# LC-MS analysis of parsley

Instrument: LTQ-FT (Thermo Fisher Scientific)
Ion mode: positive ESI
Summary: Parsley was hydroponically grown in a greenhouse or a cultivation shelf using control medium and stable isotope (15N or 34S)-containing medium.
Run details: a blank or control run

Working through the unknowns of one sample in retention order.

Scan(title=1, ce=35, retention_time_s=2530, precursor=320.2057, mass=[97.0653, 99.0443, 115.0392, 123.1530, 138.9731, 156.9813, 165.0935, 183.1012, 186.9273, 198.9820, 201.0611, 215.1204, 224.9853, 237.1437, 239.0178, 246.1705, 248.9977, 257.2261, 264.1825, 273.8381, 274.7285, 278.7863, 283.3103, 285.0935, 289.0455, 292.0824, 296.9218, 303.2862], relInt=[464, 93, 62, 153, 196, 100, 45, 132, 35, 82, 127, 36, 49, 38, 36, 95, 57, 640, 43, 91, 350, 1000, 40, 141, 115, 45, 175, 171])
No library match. No formula scored well.

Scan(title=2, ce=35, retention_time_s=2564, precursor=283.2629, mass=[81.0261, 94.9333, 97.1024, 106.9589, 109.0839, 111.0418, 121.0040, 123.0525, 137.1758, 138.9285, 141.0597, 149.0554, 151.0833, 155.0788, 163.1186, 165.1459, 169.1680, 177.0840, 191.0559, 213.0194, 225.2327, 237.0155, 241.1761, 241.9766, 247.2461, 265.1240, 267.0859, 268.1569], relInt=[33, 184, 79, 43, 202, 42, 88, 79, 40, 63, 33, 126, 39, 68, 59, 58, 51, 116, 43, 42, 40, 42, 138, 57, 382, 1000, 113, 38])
Best ion formula, uncertain: C18H35O2+. Much of the strong signal is not assigned to this ion.

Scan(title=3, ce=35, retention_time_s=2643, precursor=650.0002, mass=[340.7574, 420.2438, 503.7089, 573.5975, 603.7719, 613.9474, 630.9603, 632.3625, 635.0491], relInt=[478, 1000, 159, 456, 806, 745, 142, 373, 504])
Reads as inorganic or metal-containing ion. The spectrum may be mixed.

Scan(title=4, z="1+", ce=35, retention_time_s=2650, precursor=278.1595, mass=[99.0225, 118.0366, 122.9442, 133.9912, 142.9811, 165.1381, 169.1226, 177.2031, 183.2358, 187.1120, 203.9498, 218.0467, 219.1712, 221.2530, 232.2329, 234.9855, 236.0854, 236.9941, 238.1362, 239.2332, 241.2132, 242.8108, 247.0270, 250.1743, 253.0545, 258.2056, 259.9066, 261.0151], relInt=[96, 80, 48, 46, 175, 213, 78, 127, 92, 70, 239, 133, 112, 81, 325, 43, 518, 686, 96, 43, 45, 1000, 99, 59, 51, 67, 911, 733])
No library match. No formula scored well.

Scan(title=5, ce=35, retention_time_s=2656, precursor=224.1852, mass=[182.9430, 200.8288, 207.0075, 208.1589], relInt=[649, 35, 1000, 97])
Best ion formula, uncertain: C10H26NO4+. Another ion of the same compound would help confirm this. Much of the strong signal is not assigned to this ion.

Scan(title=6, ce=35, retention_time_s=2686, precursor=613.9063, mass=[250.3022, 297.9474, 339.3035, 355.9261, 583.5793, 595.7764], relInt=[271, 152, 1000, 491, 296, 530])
Reads as inorganic or metal-containing ion. The spectrum may be mixed.

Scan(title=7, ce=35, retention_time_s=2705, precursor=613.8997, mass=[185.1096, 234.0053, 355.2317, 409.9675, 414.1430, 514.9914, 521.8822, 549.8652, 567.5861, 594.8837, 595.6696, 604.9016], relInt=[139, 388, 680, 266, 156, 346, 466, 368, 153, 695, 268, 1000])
Reads as inorganic or metal-containing ion.

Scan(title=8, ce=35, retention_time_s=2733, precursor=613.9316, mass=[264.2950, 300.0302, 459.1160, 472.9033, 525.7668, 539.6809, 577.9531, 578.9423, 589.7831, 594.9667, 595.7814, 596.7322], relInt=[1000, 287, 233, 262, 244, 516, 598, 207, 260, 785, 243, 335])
Reads as inorganic or metal-containing ion. The spectrum may be mixed.

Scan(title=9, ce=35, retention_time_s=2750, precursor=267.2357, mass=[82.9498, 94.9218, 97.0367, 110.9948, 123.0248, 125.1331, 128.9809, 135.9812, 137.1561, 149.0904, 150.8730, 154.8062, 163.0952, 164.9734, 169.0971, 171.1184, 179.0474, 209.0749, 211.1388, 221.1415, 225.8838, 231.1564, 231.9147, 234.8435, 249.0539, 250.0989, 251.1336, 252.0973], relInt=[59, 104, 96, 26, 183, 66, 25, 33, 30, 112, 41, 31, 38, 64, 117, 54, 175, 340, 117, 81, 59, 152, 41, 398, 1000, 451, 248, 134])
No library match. No formula scored well.

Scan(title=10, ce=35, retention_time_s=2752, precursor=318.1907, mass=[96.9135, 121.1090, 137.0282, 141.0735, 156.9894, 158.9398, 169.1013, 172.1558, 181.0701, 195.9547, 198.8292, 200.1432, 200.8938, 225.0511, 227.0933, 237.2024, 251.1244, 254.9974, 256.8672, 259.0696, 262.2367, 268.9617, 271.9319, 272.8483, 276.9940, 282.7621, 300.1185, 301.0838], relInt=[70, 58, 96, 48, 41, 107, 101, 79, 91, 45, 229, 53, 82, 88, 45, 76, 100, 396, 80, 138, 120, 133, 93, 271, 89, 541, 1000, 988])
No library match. No formula scored well.

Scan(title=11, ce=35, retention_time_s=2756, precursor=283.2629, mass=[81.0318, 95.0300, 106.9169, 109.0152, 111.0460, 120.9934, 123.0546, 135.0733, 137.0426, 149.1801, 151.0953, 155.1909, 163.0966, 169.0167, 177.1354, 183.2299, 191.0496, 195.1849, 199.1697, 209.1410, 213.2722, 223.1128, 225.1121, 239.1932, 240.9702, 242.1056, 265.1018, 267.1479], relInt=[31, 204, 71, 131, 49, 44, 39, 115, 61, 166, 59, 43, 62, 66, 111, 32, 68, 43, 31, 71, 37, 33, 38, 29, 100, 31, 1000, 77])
Best ion formula, uncertain: C18H35O2+. Much of the strong signal is not assigned to this ion.

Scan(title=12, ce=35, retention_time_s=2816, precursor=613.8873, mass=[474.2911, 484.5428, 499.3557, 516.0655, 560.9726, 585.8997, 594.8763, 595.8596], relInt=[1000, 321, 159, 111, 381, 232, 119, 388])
Reads as inorganic or metal-containing ion.

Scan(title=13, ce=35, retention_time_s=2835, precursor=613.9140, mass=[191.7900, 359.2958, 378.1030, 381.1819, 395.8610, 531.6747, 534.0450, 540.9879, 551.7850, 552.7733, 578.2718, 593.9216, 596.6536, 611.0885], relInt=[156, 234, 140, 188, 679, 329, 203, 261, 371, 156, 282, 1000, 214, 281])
Reads as inorganic or metal-containing ion. The spectrum may be mixed.

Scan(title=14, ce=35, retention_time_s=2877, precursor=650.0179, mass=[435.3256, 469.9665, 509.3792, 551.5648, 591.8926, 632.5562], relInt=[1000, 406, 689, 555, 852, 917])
Reads as inorganic or metal-containing ion. The spectrum may be mixed.

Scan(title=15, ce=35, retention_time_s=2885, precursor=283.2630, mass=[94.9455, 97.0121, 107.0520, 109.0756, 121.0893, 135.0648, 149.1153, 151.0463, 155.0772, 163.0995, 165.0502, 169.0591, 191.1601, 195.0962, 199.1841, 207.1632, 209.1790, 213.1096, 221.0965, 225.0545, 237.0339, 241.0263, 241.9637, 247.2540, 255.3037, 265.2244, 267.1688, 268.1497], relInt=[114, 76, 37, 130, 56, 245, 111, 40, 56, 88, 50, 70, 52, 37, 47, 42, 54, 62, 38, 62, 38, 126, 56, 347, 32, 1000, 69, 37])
Best ion formula, uncertain: C18H35O2+. Much of the strong signal is not assigned to this ion.

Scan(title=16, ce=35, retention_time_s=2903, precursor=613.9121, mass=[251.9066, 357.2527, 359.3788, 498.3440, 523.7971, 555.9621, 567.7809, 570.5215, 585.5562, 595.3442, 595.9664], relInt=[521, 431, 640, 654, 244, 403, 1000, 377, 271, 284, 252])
Reads as inorganic or metal-containing ion. The spectrum may be mixed.

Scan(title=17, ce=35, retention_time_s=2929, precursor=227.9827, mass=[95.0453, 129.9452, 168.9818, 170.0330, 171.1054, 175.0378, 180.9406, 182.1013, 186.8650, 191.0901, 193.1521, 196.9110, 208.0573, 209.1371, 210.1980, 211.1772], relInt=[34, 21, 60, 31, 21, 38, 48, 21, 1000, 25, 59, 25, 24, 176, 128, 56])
Reads as inorganic or metal-containing ion. A better scan would help confirm this.

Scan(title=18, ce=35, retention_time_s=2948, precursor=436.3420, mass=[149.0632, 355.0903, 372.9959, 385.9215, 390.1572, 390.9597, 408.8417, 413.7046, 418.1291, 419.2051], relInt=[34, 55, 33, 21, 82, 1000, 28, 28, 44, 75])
Best ion formula, uncertain: C26H46NO4+. Much of the strong signal is not assigned to this ion.

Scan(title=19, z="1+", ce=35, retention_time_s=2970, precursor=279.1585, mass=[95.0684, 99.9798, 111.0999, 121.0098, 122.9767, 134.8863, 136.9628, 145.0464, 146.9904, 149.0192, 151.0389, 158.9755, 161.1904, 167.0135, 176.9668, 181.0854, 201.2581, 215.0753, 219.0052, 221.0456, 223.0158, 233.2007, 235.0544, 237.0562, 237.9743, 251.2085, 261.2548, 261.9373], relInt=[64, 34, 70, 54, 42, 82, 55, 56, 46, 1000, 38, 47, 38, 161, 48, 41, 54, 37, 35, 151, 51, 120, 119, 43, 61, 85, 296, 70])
Best ion formula, uncertain: C16H23O4+. Much of the strong signal is not assigned to this ion.
